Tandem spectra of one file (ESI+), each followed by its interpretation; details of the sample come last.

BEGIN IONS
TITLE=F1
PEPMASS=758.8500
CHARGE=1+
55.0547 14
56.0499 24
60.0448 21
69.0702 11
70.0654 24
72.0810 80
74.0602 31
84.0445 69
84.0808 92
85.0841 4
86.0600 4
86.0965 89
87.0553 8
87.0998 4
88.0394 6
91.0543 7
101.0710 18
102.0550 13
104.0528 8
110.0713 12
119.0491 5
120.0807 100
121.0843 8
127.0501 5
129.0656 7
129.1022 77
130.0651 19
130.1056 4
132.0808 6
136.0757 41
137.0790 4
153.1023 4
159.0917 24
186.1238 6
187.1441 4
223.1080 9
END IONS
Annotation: By mass alone: 159.0917 C10H11N2+, 136.0757 C8H10NO+, 132.0808 C9H10N+, 130.0651 C9H8N+, 129.1022 C6H13N2O+, 129.0656 C5H9N2O2+, 120.0807 C8H10N+, 110.0713 C5H8N3+, 102.0550 C4H8NO2+, 101.0710 C4H9N2O+, 91.0543 C7H7+, 88.0394 C3H6NO2+, 87.0553 C3H7N2O+, 86.0965 C5H12N+, 84.0808 C5H10N+, 84.0445 C4H6NO+, 74.0602 C3H8NO+, 72.0810 C4H10N+, 70.0654 C4H8N+, 69.0702 C5H9+, 60.0448 C2H6NO+, 56.0499 C3H6N+, 55.0547 C4H7+. Possible markers: 159.0917 (tryptophan immonium), 136.0757 (tyrosine immonium), 130.0651 (indole methylene). Retention time: 3.9 min.

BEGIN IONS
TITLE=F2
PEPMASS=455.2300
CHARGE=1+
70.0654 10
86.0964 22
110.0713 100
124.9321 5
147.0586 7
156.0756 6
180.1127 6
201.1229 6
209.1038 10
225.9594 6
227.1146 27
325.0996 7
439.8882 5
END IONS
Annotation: By mass alone: 110.0713 C5H8N3+, 86.0964 C5H12N+, 70.0654 C4H8N+. Possible markers: 110.0713 (histidine immonium), 86.0964 (leucine or isoleucine immonium). Retention time: 0.5 min.

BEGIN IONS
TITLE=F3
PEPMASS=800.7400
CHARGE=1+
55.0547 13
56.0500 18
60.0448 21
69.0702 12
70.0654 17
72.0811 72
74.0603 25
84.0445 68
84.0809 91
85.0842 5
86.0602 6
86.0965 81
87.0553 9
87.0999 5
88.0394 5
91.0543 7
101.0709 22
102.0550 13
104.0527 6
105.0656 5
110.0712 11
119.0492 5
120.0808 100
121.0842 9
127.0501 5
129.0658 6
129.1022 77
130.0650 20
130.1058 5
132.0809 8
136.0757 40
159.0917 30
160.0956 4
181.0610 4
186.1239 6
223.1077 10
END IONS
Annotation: By mass alone: 159.0917 C10H11N2+, 136.0757 C8H10NO+, 132.0809 C9H10N+, 130.0650 C9H8N+, 129.1022 C6H13N2O+, 129.0658 C5H9N2O2+, 120.0808 C8H10N+, 110.0712 C5H8N3+, 105.0656 C3H9N2O2+, 102.0550 C4H8NO2+, 101.0709 C4H9N2O+, 91.0543 C7H7+, 87.0553 C3H7N2O+, 86.0965 C5H12N+, 86.0602 C4H8NO+, 84.0809 C5H10N+, 84.0445 C4H6NO+, 74.0603 C3H8NO+, 72.0811 C4H10N+, 70.0654 C4H8N+, 69.0702 C5H9+, 60.0448 C2H6NO+, 56.0500 C3H6N+, 55.0547 C4H7+. Possible markers: 159.0917 (tryptophan immonium), 136.0757 (tyrosine immonium), 130.0650 (indole methylene). Retention time: 4.0 min.

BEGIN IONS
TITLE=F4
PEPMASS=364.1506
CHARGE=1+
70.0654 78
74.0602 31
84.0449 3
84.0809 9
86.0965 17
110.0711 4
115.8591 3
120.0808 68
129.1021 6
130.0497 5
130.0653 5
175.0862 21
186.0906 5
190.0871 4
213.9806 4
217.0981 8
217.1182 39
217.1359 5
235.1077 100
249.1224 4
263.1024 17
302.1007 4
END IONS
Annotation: Best ion formula, uncertain: C17H22N3O6+. This scan alone may not settle the call. Estimated probability 0.88. Retention time: 2.4 min.
Chance of each structure for C17H23N3O7 [M+H-H2O]+: Glu-Ser-Phe, NC(CCC(=O)O)C(=O)NC(CO)C(=O)NC(Cc1ccccc1)C(=O)O (28%); none of these (72%)
Assigned peaks: 70.0654 C4H8N+; 74.0602 C3H8NO+; 84.0809 C5H10N+; 86.0965 C5H12N+; 110.0711 C5H8N3+; 120.0808 C8H10N+; 129.1021 C6H13N2O+; 130.0497 C5H8NO3+; 130.0653 C9H8N+; 175.0862 C10H11N2O+; 186.0906 C12H12NO+; 190.0871 C11H12NO2+; 217.0981 C12H13N2O2+; 217.1182 C9H17N2O4+; 235.1077 C12H15N2O3+; 263.1024 C13H15N2O4+

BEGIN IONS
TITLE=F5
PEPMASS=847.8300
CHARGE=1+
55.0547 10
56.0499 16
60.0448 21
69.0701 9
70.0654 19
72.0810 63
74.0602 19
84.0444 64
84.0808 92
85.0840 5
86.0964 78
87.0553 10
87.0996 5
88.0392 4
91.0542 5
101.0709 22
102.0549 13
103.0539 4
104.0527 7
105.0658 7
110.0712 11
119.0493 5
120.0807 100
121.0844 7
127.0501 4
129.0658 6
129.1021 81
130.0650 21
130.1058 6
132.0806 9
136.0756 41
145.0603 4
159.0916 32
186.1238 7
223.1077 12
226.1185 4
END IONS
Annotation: By mass alone: 159.0916 C10H11N2+, 136.0756 C8H10NO+, 132.0806 C9H10N+, 130.0650 C9H8N+, 129.1021 C6H13N2O+, 129.0658 C5H9N2O2+, 120.0807 C8H10N+, 110.0712 C5H8N3+, 105.0658 C3H9N2O2+, 102.0549 C4H8NO2+, 101.0709 C4H9N2O+, 91.0542 C7H7+, 87.0553 C3H7N2O+, 86.0964 C5H12N+, 84.0808 C5H10N+, 84.0444 C4H6NO+, 74.0602 C3H8NO+, 72.0810 C4H10N+, 70.0654 C4H8N+, 69.0701 C5H9+, 60.0448 C2H6NO+, 56.0499 C3H6N+, 55.0547 C4H7+. Possible markers: 159.0916 (tryptophan immonium), 136.0756 (tyrosine immonium), 130.0650 (indole methylene). Retention time: 4.0 min.

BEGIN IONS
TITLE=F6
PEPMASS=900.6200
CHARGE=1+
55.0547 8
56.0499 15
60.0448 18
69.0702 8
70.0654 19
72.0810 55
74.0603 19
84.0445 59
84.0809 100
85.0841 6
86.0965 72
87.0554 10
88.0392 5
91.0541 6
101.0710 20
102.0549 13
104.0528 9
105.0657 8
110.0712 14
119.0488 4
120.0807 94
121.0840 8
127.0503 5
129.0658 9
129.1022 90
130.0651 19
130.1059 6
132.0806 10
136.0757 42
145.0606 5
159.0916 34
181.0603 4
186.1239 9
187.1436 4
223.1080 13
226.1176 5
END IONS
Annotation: By mass alone: 159.0916 C10H11N2+, 136.0757 C8H10NO+, 132.0806 C9H10N+, 130.0651 C9H8N+, 129.1022 C6H13N2O+, 129.0658 C5H9N2O2+, 120.0807 C8H10N+, 110.0712 C5H8N3+, 105.0657 C3H9N2O2+, 102.0549 C4H8NO2+, 101.0710 C4H9N2O+, 91.0541 C7H7+, 87.0554 C3H7N2O+, 86.0965 C5H12N+, 84.0809 C5H10N+, 84.0445 C4H6NO+, 74.0603 C3H8NO+, 72.0810 C4H10N+, 70.0654 C4H8N+, 69.0702 C5H9+, 60.0448 C2H6NO+, 56.0499 C3H6N+, 55.0547 C4H7+. Possible markers: 159.0916 (tryptophan immonium), 136.0757 (tyrosine immonium), 130.0651 (indole methylene). Retention time: 3.9 min.

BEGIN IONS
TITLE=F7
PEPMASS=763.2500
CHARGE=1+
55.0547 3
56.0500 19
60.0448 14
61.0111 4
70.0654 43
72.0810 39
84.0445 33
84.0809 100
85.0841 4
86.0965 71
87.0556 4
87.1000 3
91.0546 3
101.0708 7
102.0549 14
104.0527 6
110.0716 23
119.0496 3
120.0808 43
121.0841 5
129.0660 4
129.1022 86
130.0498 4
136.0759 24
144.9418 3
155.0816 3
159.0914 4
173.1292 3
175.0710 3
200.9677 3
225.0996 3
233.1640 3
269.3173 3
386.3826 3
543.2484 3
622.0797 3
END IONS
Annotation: By mass alone: 136.0759 C8H10NO+, 129.1022 C6H13N2O+, 120.0808 C8H10N+, 102.0549 C4H8NO2+, 101.0708 C4H9N2O+, 86.0965 C5H12N+, 84.0809 C5H10N+, 84.0445 C4H6NO+, 72.0810 C4H10N+, 70.0654 C4H8N+, 60.0448 C2H6NO+, 56.0500 C3H6N+. Possible markers: 136.0759 (tyrosine immonium), 120.0808 (phenylalanine immonium), 86.0965 (leucine or isoleucine immonium). Retention time: 3.8 min.

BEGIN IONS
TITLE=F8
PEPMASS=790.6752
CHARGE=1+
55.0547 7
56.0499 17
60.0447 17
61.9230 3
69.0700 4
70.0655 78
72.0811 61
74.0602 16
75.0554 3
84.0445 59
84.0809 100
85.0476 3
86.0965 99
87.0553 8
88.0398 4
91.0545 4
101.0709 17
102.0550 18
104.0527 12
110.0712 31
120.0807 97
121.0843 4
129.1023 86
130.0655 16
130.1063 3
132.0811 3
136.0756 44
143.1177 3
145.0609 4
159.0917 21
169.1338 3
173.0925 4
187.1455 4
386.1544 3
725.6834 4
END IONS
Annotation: By mass alone: 159.0917 C10H11N2+, 136.0756 C8H10NO+, 130.0655 C9H8N+, 129.1023 C6H13N2O+, 120.0807 C8H10N+, 110.0712 C5H8N3+, 102.0550 C4H8NO2+, 101.0709 C4H9N2O+, 87.0553 C3H7N2O+, 86.0965 C5H12N+, 84.0809 C5H10N+, 84.0445 C4H6NO+, 74.0602 C3H8NO+, 72.0811 C4H10N+, 70.0655 C4H8N+, 60.0447 C2H6NO+, 56.0499 C3H6N+, 55.0547 C4H7+. Possible markers: 159.0917 (tryptophan immonium), 136.0756 (tyrosine immonium), 130.0655 (indole methylene). Retention time: 4.1 min.

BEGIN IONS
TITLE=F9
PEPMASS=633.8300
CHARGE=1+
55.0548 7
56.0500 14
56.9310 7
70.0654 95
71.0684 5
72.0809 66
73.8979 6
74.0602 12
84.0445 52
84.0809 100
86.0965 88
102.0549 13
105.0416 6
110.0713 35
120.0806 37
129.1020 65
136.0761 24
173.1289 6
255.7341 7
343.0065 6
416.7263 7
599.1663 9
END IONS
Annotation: By mass alone: 136.0761 C8H10NO+, 120.0806 C8H10N+, 110.0713 C5H8N3+, 102.0549 C4H8NO2+, 86.0965 C5H12N+, 84.0809 C5H10N+, 84.0445 C4H6NO+, 74.0602 C3H8NO+, 72.0809 C4H10N+, 70.0654 C4H8N+, 56.0500 C3H6N+, 55.0548 C4H7+. Possible markers: 136.0761 (tyrosine immonium), 120.0806 (phenylalanine immonium), 110.0713 (histidine immonium). Retention time: 3.7 min.

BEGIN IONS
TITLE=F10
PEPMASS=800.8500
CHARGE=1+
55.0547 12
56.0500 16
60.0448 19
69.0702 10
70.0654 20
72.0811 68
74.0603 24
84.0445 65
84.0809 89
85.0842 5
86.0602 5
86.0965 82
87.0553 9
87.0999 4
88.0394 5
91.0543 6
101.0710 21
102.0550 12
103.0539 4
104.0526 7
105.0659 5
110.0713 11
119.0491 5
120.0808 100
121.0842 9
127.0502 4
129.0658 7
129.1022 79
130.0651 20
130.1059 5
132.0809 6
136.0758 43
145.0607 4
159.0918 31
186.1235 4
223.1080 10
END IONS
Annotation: By mass alone: 159.0918 C10H11N2+, 136.0758 C8H10NO+, 132.0809 C9H10N+, 130.0651 C9H8N+, 129.1022 C6H13N2O+, 129.0658 C5H9N2O2+, 120.0808 C8H10N+, 110.0713 C5H8N3+, 105.0659 C3H9N2O2+, 102.0550 C4H8NO2+, 101.0710 C4H9N2O+, 91.0543 C7H7+, 88.0394 C3H6NO2+, 87.0553 C3H7N2O+, 86.0965 C5H12N+, 86.0602 C4H8NO+, 84.0809 C5H10N+, 84.0445 C4H6NO+, 74.0603 C3H8NO+, 72.0811 C4H10N+, 70.0654 C4H8N+, 69.0702 C5H9+, 60.0448 C2H6NO+, 56.0500 C3H6N+, 55.0547 C4H7+. Possible markers: 159.0918 (tryptophan immonium), 136.0758 (tyrosine immonium), 130.0651 (indole methylene). Retention time: 4.0 min.

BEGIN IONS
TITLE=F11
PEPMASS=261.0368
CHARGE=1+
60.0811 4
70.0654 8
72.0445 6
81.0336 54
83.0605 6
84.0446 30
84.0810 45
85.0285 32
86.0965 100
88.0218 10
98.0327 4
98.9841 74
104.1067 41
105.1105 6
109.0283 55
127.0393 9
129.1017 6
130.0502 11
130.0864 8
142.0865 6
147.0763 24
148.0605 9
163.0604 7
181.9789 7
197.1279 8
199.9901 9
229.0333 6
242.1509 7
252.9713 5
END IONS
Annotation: Precursor loses C6H10O5 to 98.9841. By mass alone: 130.0502 C5H8NO3+, 127.0393 C6H7O3+, 109.0283 C6H5O2+, 85.0285 C4H5O2+, 84.0810 C5H10N+, 84.0446 C4H6NO+, 83.0605 C4H7N2+, 81.0336 C5H5O+, 72.0445 C3H6NO+, 70.0654 C4H8N+. Possible markers: 85.0285 (the acylcarnitine marker), 84.0810 (lysine or pipecolate immonium), 84.0446 (glutamate or glutamine fragment). Retention time: 0.5 min.

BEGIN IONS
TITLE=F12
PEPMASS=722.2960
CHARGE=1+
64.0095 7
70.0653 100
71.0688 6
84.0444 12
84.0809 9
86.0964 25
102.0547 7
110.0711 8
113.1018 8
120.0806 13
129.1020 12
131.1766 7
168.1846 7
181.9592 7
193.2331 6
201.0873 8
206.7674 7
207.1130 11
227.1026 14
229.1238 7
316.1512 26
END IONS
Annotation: Best ion formula, uncertain: C31H44N7O13+. This scan alone may not settle the call. Estimated probability 0.76. Retention time: 3.1 min.
Assigned peaks: 70.0653 C4H8N+; 84.0444 C4H6NO+; 84.0809 C5H10N+; 86.0964 C5H12N+; 102.0547 C4H8NO2+; 110.0711 C5H8N3+; 120.0806 C8H10N+; 129.1020 C6H13N2O+; 201.0873 C8H13N2O4+; 207.1130 C11H15N2O2+; 227.1026 C10H15N2O4+

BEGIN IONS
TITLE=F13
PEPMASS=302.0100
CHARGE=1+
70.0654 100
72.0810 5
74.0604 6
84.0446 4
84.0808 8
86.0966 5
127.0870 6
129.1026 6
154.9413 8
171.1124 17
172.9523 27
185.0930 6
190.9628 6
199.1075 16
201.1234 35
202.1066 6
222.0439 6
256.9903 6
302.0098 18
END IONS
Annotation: By mass alone: 84.0808 C5H10N+, 74.0604 C3H8NO+, 72.0810 C4H10N+, 70.0654 C4H8N+. Possible markers: 70.0654 (proline immonium). Retention time: 0.4 min.

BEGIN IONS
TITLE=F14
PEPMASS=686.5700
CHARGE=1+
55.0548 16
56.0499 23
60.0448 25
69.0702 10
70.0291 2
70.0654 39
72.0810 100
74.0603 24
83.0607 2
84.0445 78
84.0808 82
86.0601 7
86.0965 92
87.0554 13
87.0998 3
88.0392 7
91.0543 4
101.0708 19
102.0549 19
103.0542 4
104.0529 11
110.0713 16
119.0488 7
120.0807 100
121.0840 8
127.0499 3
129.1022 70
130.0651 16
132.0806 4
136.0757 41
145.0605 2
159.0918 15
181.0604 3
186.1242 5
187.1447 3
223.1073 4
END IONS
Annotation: By mass alone: 159.0918 C10H11N2+, 136.0757 C8H10NO+, 130.0651 C9H8N+, 129.1022 C6H13N2O+, 120.0807 C8H10N+, 110.0713 C5H8N3+, 102.0549 C4H8NO2+, 101.0708 C4H9N2O+, 88.0392 C3H6NO2+, 87.0554 C3H7N2O+, 86.0965 C5H12N+, 86.0601 C4H8NO+, 84.0808 C5H10N+, 84.0445 C4H6NO+, 74.0603 C3H8NO+, 72.0810 C4H10N+, 70.0654 C4H8N+, 69.0702 C5H9+, 60.0448 C2H6NO+, 56.0499 C3H6N+, 55.0548 C4H7+. Possible markers: 159.0918 (tryptophan immonium), 136.0757 (tyrosine immonium), 130.0651 (indole methylene). Retention time: 4.0 min.

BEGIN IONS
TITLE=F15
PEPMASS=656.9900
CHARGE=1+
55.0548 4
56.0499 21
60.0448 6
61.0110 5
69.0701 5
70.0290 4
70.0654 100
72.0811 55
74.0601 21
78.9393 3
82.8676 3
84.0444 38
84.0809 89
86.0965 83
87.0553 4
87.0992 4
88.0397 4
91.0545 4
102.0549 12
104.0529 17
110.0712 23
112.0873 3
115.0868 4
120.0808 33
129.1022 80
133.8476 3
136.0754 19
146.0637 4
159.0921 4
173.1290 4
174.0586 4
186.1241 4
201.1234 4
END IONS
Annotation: By mass alone: 129.1022 C6H13N2O+, 120.0808 C8H10N+, 110.0712 C5H8N3+, 102.0549 C4H8NO2+, 86.0965 C5H12N+, 84.0809 C5H10N+, 84.0444 C4H6NO+, 74.0601 C3H8NO+, 72.0811 C4H10N+, 70.0654 C4H8N+, 60.0448 C2H6NO+, 56.0499 C3H6N+. Possible markers: 120.0808 (phenylalanine immonium), 110.0712 (histidine immonium), 86.0965 (leucine or isoleucine immonium). Retention time: 3.8 min.

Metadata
Source: Mus musculus
Mass spectrometer: Q Exactive
Material: ileum
Extract: methanol-water (1:1)
Method: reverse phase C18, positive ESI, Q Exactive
Study: ABX 3D Mouse Plates 1-16
